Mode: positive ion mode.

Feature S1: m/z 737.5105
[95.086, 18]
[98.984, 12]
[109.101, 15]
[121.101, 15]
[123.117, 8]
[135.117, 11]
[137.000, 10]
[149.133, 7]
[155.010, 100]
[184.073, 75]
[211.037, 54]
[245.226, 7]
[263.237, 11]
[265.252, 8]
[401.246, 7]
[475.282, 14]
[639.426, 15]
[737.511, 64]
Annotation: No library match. No confident formula. Fragments with one fitting formula: 149.133 C11H17+, 135.117 C10H15+, 123.117 C9H15+, 121.101 C9H13+, 109.101 C8H13+, 95.086 C7H11+. Observed at 2523 s.

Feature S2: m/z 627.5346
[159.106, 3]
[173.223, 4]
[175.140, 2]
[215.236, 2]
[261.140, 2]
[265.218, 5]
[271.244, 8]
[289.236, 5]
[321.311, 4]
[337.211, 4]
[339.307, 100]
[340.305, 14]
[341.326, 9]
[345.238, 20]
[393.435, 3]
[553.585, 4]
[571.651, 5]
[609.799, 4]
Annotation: Composition C41H71O4+; not identified further. This scan alone may not settle the call. Observed at 2653 s.

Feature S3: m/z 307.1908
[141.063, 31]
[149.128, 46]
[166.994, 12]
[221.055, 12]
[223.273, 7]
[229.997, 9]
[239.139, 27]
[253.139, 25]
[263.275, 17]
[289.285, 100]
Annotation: Composition C18H27O4+; not identified further. This scan alone may not settle the call. Some main peaks are unassigned, so the spectrum may be mixed. Observed at 2438 s.

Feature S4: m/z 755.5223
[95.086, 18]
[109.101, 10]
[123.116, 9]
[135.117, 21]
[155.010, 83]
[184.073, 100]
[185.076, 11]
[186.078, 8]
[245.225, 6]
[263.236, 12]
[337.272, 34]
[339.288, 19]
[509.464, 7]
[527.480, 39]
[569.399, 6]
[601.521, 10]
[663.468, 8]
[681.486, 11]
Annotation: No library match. No confident formula. Fragments with one fitting formula: 135.117 C10H15+, 123.116 C9H15+, 109.101 C8H13+, 95.086 C7H11+. Observed at 2449 s.

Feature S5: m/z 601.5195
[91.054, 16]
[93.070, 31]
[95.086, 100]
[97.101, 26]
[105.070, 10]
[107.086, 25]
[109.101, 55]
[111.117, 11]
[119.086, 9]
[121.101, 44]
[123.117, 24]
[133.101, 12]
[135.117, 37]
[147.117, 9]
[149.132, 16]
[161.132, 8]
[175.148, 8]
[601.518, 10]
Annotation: Ion C39H69O4+, likely [M+H-H2O]+ of C39H70O5; structure open. Estimated probability 0.83. Observed at 2503 s.

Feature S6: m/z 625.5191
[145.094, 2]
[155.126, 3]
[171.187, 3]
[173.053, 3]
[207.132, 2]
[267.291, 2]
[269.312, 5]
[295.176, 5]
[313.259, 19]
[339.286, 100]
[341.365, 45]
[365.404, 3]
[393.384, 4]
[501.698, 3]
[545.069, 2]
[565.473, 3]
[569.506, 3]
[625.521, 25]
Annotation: Composition C41H69O4+; not identified further. This scan alone may not settle the call. Some main peaks are unassigned, so the spectrum may be mixed. Observed at 2605 s.

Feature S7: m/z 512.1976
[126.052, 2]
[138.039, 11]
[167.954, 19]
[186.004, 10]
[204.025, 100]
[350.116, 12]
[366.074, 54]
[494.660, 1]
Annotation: Composition C20H34NO14+; not identified further. This scan alone may not settle the call. Observed at 2618 s.

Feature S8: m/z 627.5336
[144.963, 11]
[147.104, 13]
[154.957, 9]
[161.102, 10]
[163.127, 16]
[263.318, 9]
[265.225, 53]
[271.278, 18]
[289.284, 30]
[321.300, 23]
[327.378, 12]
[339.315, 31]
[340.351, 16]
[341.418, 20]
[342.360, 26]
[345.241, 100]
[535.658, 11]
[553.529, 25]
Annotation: Composition C41H71O4+; not identified further. This scan alone may not settle the call. Observed at 2585 s.

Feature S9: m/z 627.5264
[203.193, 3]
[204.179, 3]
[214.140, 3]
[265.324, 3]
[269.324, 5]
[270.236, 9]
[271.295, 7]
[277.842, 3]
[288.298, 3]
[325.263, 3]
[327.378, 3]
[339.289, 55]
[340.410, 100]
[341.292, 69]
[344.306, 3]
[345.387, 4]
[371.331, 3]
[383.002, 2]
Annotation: Tentative composition C41H69O4+. What was isolated is the M+2 isotope of that ion. Observed at 2429 s.

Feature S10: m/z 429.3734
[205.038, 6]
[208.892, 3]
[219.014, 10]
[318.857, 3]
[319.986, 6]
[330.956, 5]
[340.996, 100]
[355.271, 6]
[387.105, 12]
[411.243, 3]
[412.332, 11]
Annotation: Composition C29H49O2+; not identified further. This scan alone may not settle the call. Some main peaks are unassigned, so the spectrum may be mixed. Observed at 2572 s.

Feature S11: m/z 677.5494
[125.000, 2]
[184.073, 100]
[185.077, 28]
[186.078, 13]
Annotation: Likely inorganic or metal-containing ion. This scan alone may not settle the call. Estimated probability 0.59. Observed at 2541 s.

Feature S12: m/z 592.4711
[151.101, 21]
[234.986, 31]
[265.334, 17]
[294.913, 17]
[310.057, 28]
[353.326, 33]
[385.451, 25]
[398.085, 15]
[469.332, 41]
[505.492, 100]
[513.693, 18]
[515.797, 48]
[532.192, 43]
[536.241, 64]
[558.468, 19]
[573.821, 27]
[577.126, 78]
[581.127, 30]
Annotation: Composition C32H67NO6P+; not identified further. This scan alone may not settle the call. Observed at 2507 s.

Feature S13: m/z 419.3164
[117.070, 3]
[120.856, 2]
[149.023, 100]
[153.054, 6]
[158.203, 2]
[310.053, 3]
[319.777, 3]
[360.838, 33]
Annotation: Ion C26H43O4+, likely [M+H]+ of C26H42O4; structure open. Likely class: Benzene and substituted derivatives. Estimated probability 0.87. Observed at 2425 s.
Chance of each structure for C26H42O4 [M+H]+: Diisononyl phthalate, CC(C)CCCCCCOC(=O)c1ccccc1C(=O)OCCCCCCC(C)C 0.30; Dinonyl phthalate, CCCCCCCCCOC(=O)c1ccccc1C(=O)OCCCCCCCCC 0.03; Octyl decyl phthalate, CCCCCCCCCCOC(=O)c1ccccc1C(=O)OCCCCCCCC 0.03; other 0.64

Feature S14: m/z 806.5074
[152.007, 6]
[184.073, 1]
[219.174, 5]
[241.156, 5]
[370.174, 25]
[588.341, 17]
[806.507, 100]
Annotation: [M+Na]+ of C48H69N3O6; a weak lead is CC(C)Cc1cc(Cn2c(=O)n(Cc3cc(CC(C)C)c(O)c(C(C)(C)C)c3)c(=O)n(Cc3cc(CC(C)C)c(O)c(C(C)(C)C)c3)c2=O)cc(C(C)(C)C)c1O or something close to it. Estimated probability 0.51. Observed at 2458 s.
Chance of each structure for C48H69N3O6 [M+Na]+: Irganox 3114, CC(C)(C)c1cc(Cn2c(=O)n(Cc3cc(C(C)(C)C)c(O)c(C(C)(C)C)c3)c(=O)n(Cc3cc(C(C)(C)C)c(O)c(C(C)(C)C)c3)c2=O)cc(C(C)(C)C)c1O 0.30; CC(C)Cc1cc(Cn2c(=O)n(Cc3cc(CC(C)C)c(O)c(C(C)(C)C)c3)c(=O)n(Cc3cc(CC(C)C)c(O)c(C(C)(C)C)c3)c2=O)cc(C(C)(C)C)c1O 0.03; other 0.67

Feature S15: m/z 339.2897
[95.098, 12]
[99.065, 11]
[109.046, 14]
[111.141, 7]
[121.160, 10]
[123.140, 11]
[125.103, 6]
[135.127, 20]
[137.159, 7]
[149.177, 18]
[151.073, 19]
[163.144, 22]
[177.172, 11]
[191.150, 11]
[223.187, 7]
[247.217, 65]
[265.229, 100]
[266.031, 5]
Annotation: Composition C21H39O3+; not identified further. This scan alone may not settle the call. Some main peaks are unassigned, so the spectrum may be mixed. Observed at 2619 s.

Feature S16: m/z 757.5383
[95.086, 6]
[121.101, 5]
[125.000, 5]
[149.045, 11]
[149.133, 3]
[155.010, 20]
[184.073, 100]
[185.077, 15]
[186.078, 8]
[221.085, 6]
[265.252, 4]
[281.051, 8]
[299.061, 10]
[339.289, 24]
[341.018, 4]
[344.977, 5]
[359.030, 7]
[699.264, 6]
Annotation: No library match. No confident formula. Fragments with one fitting formula: 121.101 C9H13+, 95.086 C7H11+. Observed at 2672 s.

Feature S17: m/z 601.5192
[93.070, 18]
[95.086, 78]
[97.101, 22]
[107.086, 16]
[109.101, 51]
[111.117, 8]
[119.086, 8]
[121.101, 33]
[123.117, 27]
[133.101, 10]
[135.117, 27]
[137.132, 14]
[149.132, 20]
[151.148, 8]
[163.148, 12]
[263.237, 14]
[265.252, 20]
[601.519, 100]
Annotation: Ion C39H69O4+, likely [M+H-H2O]+ of C39H70O5; structure open. Estimated probability 0.84. Observed at 2441 s.

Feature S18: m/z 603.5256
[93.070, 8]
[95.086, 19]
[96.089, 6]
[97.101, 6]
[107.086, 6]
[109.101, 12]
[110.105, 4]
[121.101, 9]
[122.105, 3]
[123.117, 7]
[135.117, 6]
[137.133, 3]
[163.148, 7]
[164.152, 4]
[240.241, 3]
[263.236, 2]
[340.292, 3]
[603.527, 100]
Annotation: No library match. Candidate ion formulas, none certain: C41H67N2O+ 0.21. Fragments with one fitting formula: 163.148 C12H19+, 123.117 C9H15+, 121.101 C9H13+, 109.101 C8H13+, 107.086 C8H11+, 97.101 C7H13+, 95.086 C7H11+, 93.070 C7H9+. Observed at 2550 s.

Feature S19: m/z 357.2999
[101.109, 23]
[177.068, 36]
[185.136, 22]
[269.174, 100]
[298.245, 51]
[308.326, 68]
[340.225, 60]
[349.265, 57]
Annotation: Tentative composition C21H41O4+. This scan alone may not settle the call. Observed at 2559 s.

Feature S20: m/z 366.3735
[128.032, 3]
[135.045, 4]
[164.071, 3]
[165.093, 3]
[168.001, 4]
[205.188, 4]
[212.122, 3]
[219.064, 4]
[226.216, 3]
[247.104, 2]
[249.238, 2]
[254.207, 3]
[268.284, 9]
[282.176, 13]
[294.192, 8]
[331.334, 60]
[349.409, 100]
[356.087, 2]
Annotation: Composition C24H48NO+; not identified further. This scan alone may not settle the call. Some main peaks are unassigned, so the spectrum may be mixed. Observed at 2593 s.

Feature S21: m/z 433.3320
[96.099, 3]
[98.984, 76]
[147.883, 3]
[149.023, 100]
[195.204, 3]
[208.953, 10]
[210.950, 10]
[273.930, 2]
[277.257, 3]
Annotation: Tentative composition C27H45O4+. Estimated probability 0.58. Observed at 2426 s.
Chance of each structure for C27H44O4 [M+H]+: 2-O-decyl 1-O-nonyl benzene-1,2-dicarboxylate, CCCCCCCCCCOC(=O)c1ccccc1C(=O)OCCCCCCCCC 0.16; other 0.84

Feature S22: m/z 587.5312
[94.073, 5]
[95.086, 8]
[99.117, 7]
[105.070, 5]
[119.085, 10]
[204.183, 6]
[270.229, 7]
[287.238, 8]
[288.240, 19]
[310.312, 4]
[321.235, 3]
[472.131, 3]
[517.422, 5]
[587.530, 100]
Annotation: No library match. No confident formula. Fragments with one fitting formula: 119.085 C9H11+, 105.070 C8H9+, 99.117 C7H15+, 95.086 C7H11+. Observed at 2642 s.

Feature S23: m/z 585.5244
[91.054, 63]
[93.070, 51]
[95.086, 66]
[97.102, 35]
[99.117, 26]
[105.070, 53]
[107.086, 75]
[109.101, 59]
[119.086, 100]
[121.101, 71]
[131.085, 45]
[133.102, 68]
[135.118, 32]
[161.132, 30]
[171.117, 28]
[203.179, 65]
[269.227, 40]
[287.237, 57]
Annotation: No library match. Candidate ion formulas, none certain: C39H69O3+ 0.84. Top candidate: [M+H]+ of C39H68O3. Fragments with one fitting formula: 133.102 C10H13+, 121.101 C9H13+, 119.086 C9H11+, 109.101 C8H13+, 107.086 C8H11+, 105.070 C8H9+, 95.086 C7H11+, 91.054 C7H7+. Observed at 2620 s.

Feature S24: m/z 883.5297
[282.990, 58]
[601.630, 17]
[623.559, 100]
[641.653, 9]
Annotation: Ion C45H81NaO13P+, likely [M+Na]+ of C45H81O13P; structure open. This scan alone may not settle the call. Estimated probability 0.90. Observed at 2544 s.

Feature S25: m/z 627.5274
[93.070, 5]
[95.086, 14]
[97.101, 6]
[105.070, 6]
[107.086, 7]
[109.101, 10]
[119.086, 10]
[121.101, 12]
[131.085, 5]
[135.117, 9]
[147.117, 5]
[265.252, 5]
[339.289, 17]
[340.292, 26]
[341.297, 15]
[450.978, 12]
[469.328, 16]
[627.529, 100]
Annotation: Tentative composition C41H69O4+. What was isolated is the M+2 isotope of that ion. Estimated probability 0.50. Observed at 2521 s.

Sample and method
Sample origin: Homo sapiens
Instrument: LTQ Orbitrap Velos
Preparation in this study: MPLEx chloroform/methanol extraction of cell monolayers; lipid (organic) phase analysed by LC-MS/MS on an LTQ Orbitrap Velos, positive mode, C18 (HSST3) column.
Material: cultured lung cells, lipid extract
Treatment: mock infection
Method: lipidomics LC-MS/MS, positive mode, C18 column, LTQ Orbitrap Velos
Time: 36 h
Strain: Calu-3
Extract: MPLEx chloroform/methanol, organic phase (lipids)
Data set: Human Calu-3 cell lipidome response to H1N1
